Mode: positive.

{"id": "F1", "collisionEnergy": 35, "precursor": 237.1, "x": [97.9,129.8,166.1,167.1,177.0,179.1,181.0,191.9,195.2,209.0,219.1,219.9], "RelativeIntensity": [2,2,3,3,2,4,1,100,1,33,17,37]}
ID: Tentative composition C11H13N2O4+. The call may need more than this one scan. Retention time: 67.8 min.

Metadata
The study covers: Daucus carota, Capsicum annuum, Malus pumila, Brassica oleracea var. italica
Mass spectrometer: LTQ-FT (Thermo Fisher Scientific)
Run details: tissue: root; organism: Daucus carota; isolate: KDRI2022_SE62_KP004
Project: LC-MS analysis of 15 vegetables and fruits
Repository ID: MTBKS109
